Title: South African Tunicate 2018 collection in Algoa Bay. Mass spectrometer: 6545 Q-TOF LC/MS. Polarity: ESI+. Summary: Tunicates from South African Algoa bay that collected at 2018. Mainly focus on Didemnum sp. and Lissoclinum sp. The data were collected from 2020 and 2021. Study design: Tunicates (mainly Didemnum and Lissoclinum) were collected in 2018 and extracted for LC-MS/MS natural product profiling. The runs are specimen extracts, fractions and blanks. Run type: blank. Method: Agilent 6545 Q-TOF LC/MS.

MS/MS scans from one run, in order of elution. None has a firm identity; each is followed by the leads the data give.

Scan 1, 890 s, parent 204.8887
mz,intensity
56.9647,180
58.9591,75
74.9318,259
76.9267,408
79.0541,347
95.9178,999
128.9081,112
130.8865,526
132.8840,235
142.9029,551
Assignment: Reads as inorganic or metal-containing ion.

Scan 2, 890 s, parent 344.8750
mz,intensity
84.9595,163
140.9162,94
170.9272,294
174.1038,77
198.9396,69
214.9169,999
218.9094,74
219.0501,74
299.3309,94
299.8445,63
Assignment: Reads as inorganic or metal-containing ion.

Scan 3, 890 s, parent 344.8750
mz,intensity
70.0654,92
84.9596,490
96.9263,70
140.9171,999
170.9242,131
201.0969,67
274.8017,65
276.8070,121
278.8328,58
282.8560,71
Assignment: Reads as inorganic or metal-containing ion.

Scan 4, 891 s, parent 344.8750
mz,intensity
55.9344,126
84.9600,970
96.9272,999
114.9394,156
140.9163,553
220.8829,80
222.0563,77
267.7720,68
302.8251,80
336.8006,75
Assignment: Reads as inorganic or metal-containing ion.

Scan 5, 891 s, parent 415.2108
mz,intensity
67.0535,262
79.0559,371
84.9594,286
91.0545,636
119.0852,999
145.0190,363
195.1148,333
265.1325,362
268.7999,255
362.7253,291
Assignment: Best ion formula, uncertain: C24H31O6+. Some main peaks are unassigned, so the spectrum may be mixed.

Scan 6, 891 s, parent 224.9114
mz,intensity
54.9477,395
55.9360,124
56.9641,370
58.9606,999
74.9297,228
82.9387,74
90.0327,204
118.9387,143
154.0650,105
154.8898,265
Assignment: Reads as inorganic or metal-containing ion.

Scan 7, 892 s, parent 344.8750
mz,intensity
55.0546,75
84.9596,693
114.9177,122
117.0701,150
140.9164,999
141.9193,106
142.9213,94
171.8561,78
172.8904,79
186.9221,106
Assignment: Reads as inorganic or metal-containing ion.

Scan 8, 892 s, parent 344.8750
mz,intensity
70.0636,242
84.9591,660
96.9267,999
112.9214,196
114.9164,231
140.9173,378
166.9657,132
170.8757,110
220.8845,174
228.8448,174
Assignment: Reads as inorganic or metal-containing ion.

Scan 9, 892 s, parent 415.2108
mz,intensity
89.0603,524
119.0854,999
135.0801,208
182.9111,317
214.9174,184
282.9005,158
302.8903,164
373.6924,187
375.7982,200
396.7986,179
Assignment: Best ion formula, uncertain: C24H31O6+.

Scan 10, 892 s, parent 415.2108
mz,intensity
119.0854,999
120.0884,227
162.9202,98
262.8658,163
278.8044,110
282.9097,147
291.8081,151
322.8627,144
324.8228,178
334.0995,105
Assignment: The ion is C24H31O6+. A better scan would help confirm this. Some main peaks are unassigned, so the spectrum may be mixed.

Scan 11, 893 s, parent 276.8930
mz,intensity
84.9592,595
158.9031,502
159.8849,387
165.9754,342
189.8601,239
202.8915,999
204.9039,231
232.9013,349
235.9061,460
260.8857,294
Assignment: Reads as inorganic or metal-containing ion.

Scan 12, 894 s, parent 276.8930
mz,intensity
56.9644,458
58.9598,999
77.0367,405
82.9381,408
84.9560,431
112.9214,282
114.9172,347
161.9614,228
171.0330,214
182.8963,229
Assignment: Reads as inorganic or metal-containing ion.

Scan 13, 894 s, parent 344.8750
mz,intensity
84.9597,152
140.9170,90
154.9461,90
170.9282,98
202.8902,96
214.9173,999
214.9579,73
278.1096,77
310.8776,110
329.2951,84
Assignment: Reads as inorganic or metal-containing ion.

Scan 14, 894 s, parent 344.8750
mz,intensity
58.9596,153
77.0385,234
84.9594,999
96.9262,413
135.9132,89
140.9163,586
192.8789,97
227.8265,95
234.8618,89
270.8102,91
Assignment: Reads as inorganic or metal-containing ion.

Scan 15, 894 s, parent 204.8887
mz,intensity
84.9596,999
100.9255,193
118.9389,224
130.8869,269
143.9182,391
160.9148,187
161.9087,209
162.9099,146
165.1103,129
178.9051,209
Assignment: Reads as inorganic or metal-containing ion.

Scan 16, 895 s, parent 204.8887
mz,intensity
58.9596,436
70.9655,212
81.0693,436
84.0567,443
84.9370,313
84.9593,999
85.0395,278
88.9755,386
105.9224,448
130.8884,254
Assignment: Reads as inorganic or metal-containing ion.

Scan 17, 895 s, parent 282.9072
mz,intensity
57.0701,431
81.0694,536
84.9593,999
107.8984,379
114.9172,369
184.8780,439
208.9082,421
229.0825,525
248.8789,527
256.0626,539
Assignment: Low-mass fragments fit 81.0694 C6H9+, 57.0701 C4H9+. Formula: undetermined. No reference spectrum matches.

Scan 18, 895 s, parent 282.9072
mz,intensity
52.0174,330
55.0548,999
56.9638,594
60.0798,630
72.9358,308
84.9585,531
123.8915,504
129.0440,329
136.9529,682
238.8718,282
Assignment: Reads as inorganic or metal-containing ion.

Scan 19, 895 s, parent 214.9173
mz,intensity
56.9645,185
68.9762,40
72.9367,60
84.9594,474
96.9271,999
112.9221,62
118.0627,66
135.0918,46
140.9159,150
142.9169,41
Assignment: Reads as inorganic or metal-containing ion.

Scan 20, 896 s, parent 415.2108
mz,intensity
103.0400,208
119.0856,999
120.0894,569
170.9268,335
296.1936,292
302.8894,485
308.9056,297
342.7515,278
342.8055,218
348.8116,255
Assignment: Best ion formula, uncertain: C24H31O6+. Some main peaks are unassigned, so the spectrum may be mixed.

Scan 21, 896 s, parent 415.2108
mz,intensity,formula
79.0528,108,
84.9593,145,
107.0837,118,
119.0855,999,C9H11+
120.0893,164,
173.1316,133,C13H17+
177.0225,106,
267.3193,130,
332.8368,149,
338.2215,109,
Assignment: C24H31O6+; most likely C24H30O6 as [M+H]+. No structure assigned.

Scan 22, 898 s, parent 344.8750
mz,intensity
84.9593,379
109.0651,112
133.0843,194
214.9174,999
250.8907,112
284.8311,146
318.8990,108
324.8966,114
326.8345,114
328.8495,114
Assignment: Reads as inorganic or metal-containing ion.

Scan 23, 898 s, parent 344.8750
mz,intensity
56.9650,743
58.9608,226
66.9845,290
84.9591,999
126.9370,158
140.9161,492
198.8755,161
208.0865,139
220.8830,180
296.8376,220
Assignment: Reads as inorganic or metal-containing ion.

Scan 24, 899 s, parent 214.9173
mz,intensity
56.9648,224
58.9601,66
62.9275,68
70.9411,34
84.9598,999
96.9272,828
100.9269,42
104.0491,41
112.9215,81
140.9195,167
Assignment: Reads as inorganic or metal-containing ion.

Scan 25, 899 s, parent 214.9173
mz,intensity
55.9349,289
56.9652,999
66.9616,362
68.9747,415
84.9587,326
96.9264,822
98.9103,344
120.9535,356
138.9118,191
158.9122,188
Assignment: Reads as inorganic or metal-containing ion.

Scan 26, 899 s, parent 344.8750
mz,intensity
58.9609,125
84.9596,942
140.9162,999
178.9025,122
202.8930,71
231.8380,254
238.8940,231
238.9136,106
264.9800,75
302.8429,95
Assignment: Reads as inorganic or metal-containing ion.

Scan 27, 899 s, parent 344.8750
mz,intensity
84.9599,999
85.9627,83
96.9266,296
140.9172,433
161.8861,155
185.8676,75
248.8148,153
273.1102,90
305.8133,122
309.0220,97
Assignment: Reads as inorganic or metal-containing ion.

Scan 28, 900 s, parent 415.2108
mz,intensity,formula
89.0597,263,
119.0854,999,C9H11+
120.0873,102,
147.0632,136,
288.9093,210,
351.8097,174,
359.1593,98,
371.8227,250,
396.8406,154,
398.8347,188,
Assignment: Best ion formula, uncertain: C24H31O6+.

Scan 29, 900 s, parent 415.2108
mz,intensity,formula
55.0553,77,
58.9611,119,
69.0334,78,C4H5O+
89.0624,120,
119.0851,999,C9H11+
120.0886,181,
213.8841,74,
296.8764,97,
310.8800,86,
311.7971,82,
Assignment: Best ion formula, uncertain: C24H31O6+.
Chance of each structure for C24H30O6 [M+H]+: Austinoneol, C=C1C2(C)CC3=C(C)C4(C=CC(=O)OC4(C)C)CCC3(C)C1(C(=O)OC)C(=O)C2O, p=0.17; none of these, p=0.83

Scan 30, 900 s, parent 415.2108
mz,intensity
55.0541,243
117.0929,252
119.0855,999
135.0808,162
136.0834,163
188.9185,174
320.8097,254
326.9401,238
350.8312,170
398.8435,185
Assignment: Best ion formula, uncertain: C24H31O6+. Some main peaks are unassigned, so the spectrum may be mixed.

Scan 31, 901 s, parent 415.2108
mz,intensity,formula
84.9600,104,
100.9897,147,
119.0854,999,C9H11+
133.0621,129,
175.0535,108,
276.8303,116,
289.8140,116,
306.9478,142,
316.8365,118,
345.7511,88,
Assignment: C24H31O6+; most likely C24H30O6 as [M+H]+. No structure assigned.

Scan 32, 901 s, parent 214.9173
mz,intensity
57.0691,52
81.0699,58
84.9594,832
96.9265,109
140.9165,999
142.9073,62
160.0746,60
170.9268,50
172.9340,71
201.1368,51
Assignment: Reads as inorganic or metal-containing ion.

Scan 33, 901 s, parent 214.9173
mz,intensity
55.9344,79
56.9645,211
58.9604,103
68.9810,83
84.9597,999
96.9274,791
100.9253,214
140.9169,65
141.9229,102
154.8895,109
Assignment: Reads as inorganic or metal-containing ion.

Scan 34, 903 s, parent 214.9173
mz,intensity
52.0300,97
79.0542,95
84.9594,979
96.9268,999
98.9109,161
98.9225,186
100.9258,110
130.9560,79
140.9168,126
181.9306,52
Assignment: Reads as inorganic or metal-containing ion.
